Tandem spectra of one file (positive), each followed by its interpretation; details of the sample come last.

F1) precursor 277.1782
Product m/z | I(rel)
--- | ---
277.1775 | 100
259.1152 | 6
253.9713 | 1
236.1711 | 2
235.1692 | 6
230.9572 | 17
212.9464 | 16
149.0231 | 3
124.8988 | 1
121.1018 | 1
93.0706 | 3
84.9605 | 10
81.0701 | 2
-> Likely inorganic or metal-containing ion. (p = 0.80). RT 7.6 min.

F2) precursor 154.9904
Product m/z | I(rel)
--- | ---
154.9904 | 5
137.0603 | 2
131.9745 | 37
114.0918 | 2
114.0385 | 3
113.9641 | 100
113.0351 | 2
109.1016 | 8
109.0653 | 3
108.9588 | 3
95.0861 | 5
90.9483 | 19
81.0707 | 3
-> Likely iron adduct ion: FeC4H7N2O+. (p = 0.92). RT 7.6 min.

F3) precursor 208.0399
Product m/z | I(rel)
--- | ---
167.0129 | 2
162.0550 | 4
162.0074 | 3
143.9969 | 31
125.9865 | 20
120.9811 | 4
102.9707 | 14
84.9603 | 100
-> Likely calcium adduct ion: CaC7H10N3O2+. (p = 0.80). RT 7.7 min.

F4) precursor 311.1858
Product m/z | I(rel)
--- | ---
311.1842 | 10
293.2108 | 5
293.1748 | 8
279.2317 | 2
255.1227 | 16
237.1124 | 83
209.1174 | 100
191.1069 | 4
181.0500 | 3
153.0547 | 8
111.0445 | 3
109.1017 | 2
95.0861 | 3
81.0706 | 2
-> Likely formula C17H26O5 ([M+H]+, ion C17H27O5+). (p = 0.83). RT 7.7 min.
Peak assignments: m/z 153.0547 C8H9O3+ | m/z 191.1069 C12H15O2+ | m/z 209.1174 C12H17O3+ | m/z 237.1124 C13H17O4+ loss of C4H10O | m/z 255.1227 C13H19O5+ loss of C4H8 | m/z 293.1748 C17H25O4+ loss of H2O | m/z 311.1842 C17H27O5+ (precursor)

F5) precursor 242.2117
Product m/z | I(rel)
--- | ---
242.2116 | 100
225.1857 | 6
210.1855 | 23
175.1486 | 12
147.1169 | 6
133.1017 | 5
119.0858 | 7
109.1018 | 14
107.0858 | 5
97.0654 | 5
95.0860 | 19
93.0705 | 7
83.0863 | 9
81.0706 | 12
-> Tentatively methyl (Z)-13-aminotridec-8-enoate, COC(=O)CCCCCCC=CCCCCN or a related isomer (C14H27NO2, [M+H]+). (p = 0.54). RT 7.8 min.
Candidates for C14H27NO2 [M+H]+, with the chance of each: methyl (Z)-13-aminotridec-8-enoate, COC(=O)CCCCCCC=CCCCCN, p=54% | not listed, p=46%
Peak assignments: m/z 81.0706 C6H9+ | m/z 83.0863 C6H11+ | m/z 93.0705 C7H9+ | m/z 95.0860 C7H11+ | m/z 97.0654 C6H9O+ | m/z 107.0858 C8H11+ | m/z 109.1018 C8H13+ | m/z 119.0858 C9H11+ | m/z 133.1017 C10H13+ | m/z 147.1169 C11H15+ loss of C3H13NO2 | m/z 175.1486 C13H19+ loss of CH9NO2 | m/z 210.1855 C13H24NO+ loss of CH4O | m/z 225.1857 C14H25O2+ loss of NH3 | m/z 242.2116 C14H28NO2+ (precursor)

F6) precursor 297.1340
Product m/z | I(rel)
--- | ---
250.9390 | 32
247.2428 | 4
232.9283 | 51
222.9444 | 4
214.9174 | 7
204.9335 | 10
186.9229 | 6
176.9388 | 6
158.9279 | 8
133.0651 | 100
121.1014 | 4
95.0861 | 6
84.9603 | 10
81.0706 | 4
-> Likely formula C15H20O6 ([M+H]+, ion C15H21O6+). (p = 0.83). RT 7.9 min.
Peak assignments: m/z 81.0706 C6H9+ | m/z 95.0861 C7H11+ | m/z 133.0651 C9H9O+

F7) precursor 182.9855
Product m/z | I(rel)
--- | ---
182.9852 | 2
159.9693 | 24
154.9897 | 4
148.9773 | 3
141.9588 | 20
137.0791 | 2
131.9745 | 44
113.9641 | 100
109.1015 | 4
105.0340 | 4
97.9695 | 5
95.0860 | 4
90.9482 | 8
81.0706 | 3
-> Likely inorganic or metal-containing ion. A better scan would help confirm this. (p = 0.78). RT 7.9 min.

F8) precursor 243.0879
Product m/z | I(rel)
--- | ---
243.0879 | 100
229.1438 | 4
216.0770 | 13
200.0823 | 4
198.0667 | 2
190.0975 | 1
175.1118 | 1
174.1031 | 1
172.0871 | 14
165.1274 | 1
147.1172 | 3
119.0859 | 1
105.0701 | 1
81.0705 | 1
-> Likely lumichrome, Cc1cc2nc3[nH]c(=O)[nH]c(=O)c3nc2cc1C (C12H10N4O2, [M+H]+). Likely class: Pteridines and derivatives. (p = 0.75). RT 7.9 min.
Candidates for C12H10N4O2 [M+H]+, with the chance of each: lumichrome, Cc1cc2nc3[nH]c(=O)[nH]c(=O)c3nc2cc1C, p=75% | not listed, p=25%
Peak assignments: m/z 105.0701 C8H9+ | m/z 119.0859 C9H11+ | m/z 172.0871 C10H10N3+ loss of C2HNO2 | m/z 198.0667 C11H8N3O+ loss of CH3NO | m/z 200.0823 C11H10N3O+ loss of HNCO | m/z 216.0770 C11H10N3O2+ loss of HCN | m/z 243.0879 C12H11N4O2+ (precursor)

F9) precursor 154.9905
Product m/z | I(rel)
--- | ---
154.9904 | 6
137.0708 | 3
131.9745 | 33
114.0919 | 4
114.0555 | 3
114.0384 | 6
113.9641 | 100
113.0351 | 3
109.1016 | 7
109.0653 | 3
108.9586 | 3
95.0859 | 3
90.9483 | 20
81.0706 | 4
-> Likely iron adduct ion: FeC4H7N2O+. (p = 0.92). RT 8.0 min.

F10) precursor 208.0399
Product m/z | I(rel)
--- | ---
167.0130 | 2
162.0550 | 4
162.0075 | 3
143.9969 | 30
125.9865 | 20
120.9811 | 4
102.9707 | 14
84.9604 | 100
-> Likely calcium adduct ion: CaC7H10N3O2+. (p = 0.80). RT 8.1 min.

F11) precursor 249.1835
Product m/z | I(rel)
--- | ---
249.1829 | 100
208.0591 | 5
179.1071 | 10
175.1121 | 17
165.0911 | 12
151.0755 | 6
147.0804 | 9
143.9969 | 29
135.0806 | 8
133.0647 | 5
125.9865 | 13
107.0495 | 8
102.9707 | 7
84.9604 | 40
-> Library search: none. No confident formula. By mass alone: 147.0804 C10H11O+, 135.0806 C9H11O+, 133.0647 C9H9O+, 107.0495 C7H7O+. RT 8.1 min.

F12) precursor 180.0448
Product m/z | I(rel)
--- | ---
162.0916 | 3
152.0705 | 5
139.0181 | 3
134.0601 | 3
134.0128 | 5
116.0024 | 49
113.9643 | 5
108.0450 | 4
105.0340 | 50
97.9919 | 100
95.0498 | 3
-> Likely calcium adduct ion: CaC6H10N3O+. (p = 0.51). RT 8.2 min.

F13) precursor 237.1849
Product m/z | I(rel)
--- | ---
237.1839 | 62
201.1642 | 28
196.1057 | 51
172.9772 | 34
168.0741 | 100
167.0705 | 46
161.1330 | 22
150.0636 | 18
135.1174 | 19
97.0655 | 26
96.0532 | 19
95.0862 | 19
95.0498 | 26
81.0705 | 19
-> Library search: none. No confident formula. Mass differences fit 2 H2O to 201.1642. By mass alone: 161.1330 C12H17+, 135.1174 C10H15+, 97.0655 C6H9O+, 95.0862 C7H11+, 95.0498 C6H7O+, 81.0705 C6H9+. RT 8.2 min.

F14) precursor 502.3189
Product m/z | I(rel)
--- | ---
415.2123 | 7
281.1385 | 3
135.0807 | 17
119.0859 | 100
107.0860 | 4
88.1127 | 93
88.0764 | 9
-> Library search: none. Ranked ion formulas (unconfirmed): C26H48NO6S+ (score 0.12, explains 93%). By mass alone: 135.0807 C9H11O+, 119.0859 C9H11+, 88.1127 C5H14N+, 88.0764 C4H10NO+. RT 8.3 min.

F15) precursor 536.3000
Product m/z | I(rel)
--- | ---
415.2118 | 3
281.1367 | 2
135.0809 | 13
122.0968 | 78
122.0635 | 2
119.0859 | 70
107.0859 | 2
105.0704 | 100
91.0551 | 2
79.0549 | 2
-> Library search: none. No confident formula. By mass alone: 135.0809 C9H11O+, 122.0968 C8H12N+, 119.0859 C9H11+, 105.0704 C8H9+. RT 8.3 min.

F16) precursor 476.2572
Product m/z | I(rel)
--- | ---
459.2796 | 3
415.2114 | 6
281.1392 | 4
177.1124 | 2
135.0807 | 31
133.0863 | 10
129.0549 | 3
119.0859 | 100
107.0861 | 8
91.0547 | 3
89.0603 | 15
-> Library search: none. No confident formula. By mass alone: 135.0807 C9H11O+, 133.0863 C6H13O3+, 119.0859 C9H11+, 107.0861 C8H11+, 89.0603 C4H9O2+. Often a marker: 89.0603 (polyethylene glycol unit); isomers are possible. RT 8.3 min.

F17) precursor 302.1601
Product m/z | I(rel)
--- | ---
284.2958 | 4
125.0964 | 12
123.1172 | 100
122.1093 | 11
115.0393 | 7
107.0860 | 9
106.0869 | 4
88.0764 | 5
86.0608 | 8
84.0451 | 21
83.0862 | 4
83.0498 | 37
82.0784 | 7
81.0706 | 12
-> Tentative composition C14H24NO6+. (p = 0.53). RT 8.4 min.
Peak assignments: m/z 81.0706 C6H9+ | m/z 83.0498 C5H7O+ | m/z 84.0451 C4H6NO+ | m/z 86.0608 C4H8NO+ | m/z 88.0764 C4H10NO+ | m/z 107.0860 C8H11+ | m/z 115.0393 C5H7O3+ | m/z 123.1172 C9H15+ | m/z 125.0964 C8H13O+

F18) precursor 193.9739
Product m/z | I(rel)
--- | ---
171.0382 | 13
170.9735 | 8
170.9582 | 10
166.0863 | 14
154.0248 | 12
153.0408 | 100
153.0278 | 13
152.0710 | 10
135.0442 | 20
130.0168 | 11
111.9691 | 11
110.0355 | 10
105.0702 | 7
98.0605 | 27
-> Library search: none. No confident formula. RT 8.4 min.

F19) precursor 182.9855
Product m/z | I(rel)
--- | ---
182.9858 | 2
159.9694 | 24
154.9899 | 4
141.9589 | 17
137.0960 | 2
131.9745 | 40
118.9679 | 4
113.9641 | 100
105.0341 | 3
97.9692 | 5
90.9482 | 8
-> Likely inorganic or metal-containing ion. A better scan would help confirm this. (p = 0.78). RT 8.4 min.

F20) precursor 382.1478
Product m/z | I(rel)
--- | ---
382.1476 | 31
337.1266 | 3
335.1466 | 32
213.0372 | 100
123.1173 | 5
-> Tentative composition C16H25NNaO8+. (p = 0.64). RT 8.5 min.
Peak assignments: m/z 123.1173 C9H15+ | m/z 213.0372 C7H10NaO6+ | m/z 382.1476 C16H25NNaO8+ (precursor)

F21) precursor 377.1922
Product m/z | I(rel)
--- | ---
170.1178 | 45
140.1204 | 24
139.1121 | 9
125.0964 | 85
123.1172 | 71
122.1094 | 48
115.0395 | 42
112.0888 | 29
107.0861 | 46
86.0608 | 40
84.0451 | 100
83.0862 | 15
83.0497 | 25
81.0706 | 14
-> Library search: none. Ranked ion formulas (unconfirmed): C16H29N2O8+ (score 0.65, explains 98%). Top candidate: [M+H]+ of C16H28N2O8. If C16H29N2O8+: assigned ions: 170.1178 C9H16NO2+, 139.1121 C9H15O+, 125.0964 C8H13O+, 123.1172 C9H15+, 115.0395 C5H7O3+, 107.0861 C8H11+, 86.0608 C4H8NO+, 84.0451 C4H6NO+, 83.0862 C6H11+, 83.0497 C5H7O+, 81.0706 C6H9+. RT 8.5 min.

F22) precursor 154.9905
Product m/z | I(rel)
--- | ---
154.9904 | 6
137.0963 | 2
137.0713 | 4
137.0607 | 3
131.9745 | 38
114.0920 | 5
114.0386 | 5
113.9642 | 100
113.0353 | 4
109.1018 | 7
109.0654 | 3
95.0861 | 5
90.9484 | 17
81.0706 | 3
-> Likely iron adduct ion: FeC4H7N2O+. (p = 0.92). RT 8.6 min.

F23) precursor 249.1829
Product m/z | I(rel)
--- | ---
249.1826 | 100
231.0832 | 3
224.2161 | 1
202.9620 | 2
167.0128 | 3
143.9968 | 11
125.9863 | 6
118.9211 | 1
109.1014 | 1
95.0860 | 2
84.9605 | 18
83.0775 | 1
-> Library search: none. No confident formula. By mass alone: 109.1014 C8H13+, 95.0860 C7H11+. RT 8.7 min.

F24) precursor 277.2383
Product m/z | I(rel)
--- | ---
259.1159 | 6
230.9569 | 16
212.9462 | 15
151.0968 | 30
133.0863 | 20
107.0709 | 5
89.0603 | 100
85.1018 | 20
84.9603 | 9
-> Likely 2-[2-(2-nonoxyethoxy)ethoxy]ethanol, CCCCCCCCCOCCOCCOCCO (C15H32O4, [M+H]+). (p = 0.72). RT 8.7 min.
Candidates for C15H32O4 [M+H]+, with the chance of each: 2-[2-(2-nonoxyethoxy)ethoxy]ethanol, CCCCCCCCCOCCOCCOCCO, p=72% | 2-[2-[2-(2-methyloctoxy)ethoxy]ethoxy]ethanol, CCCCCCC(C)COCCOCCOCCO, p=3% | not listed, p=25%
Peak assignments: m/z 85.1018 C6H13+ (piece *CCCCCC) | m/z 107.0709 C4H11O3+ (piece *OCCOCCO) | m/z 151.0968 C6H15O4+ (piece *OCCOCCOCCO)

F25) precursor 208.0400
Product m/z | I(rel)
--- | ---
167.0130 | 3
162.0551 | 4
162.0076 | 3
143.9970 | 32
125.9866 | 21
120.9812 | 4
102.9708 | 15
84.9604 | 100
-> Likely calcium adduct ion: CaC7H10N3O2+. (p = 0.80). RT 8.9 min.

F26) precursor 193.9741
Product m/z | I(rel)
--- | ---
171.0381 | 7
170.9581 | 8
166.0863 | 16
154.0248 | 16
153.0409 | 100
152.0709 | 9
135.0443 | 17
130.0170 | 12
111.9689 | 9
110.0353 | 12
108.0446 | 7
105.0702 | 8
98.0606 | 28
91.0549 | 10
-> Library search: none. No confident formula. RT 9.0 min.

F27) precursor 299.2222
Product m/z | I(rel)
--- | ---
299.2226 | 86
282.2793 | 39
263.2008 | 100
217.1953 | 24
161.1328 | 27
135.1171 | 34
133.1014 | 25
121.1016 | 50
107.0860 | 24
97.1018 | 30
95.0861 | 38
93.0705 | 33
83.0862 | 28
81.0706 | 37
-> Ion formula C17H31O4+; adduct and structure open. (p = 1.00). RT 9.0 min.
Peak assignments: m/z 81.0706 C6H9+ | m/z 83.0862 C6H11+ | m/z 93.0705 C7H9+ | m/z 95.0861 C7H11+ | m/z 97.1018 C7H13+ | m/z 107.0860 C8H11+ | m/z 121.1016 C9H13+ | m/z 133.1014 C10H13+ | m/z 135.1171 C10H15+ | m/z 161.1328 C12H17+ | m/z 217.1953 C16H25+ loss of CH6O4 | m/z 263.2008 C17H27O2+ loss of 2 H2O | m/z 299.2226 C17H31O4+ (precursor)

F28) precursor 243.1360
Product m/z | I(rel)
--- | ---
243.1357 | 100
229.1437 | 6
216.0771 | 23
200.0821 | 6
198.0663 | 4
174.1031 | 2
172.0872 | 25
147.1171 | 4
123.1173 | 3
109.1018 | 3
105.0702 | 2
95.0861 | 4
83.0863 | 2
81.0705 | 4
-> Likely formula C14H20O2 ([M+Na]+, ion C14H20NaO2+). Another ion of the same compound would help confirm this. (p = 0.79). RT 9.1 min.
Peak assignments: m/z 81.0705 C6H9+ | m/z 83.0863 C6H11+ | m/z 95.0861 C7H11+ | m/z 105.0702 C8H9+ | m/z 109.1018 C8H13+ | m/z 123.1173 C9H15+ | m/z 147.1171 C11H15+ loss of C3H5NaO2 | m/z 172.0872 C10H13NaO+• | m/z 200.0821 C11H13NaO2+• | m/z 243.1357 C14H20NaO2+ (precursor)

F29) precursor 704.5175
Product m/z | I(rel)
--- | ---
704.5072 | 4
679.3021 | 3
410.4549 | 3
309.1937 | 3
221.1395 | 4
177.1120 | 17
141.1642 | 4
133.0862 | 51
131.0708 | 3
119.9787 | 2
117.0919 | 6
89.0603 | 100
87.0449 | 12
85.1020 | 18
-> Tentatively CCCCCCCCCCOCCOCCOCCOCCOCCOCCOCCOCCOCCOCCOCCOCCO or a related isomer (C34H70O13, [M+NH4]+). (p = 0.53). RT 9.2 min.
Candidates for C34H70O13 [M+NH4]+, with the chance of each: CCCCCCCCCCOCCOCCOCCOCCOCCOCCOCCOCCOCCOCCOCCOCCO, p=53% | not listed, p=47%
Peak assignments: m/z 85.1020 C6H13+ | m/z 87.0449 C4H7O2+ | m/z 89.0603 C4H9O2+ | m/z 117.0919 C6H13O2+ | m/z 133.0862 C6H13O3+ | m/z 177.1120 C8H17O4+

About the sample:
Sample origin: Mus musculus
MS platform: Q Exactive
Preparation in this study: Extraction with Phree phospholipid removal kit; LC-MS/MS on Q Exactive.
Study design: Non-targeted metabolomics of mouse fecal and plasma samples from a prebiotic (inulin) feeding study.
Treatment: inulin prebiotic
Extract: Phree phospholipid removal kit
Study: Plasma and Fecal Samples
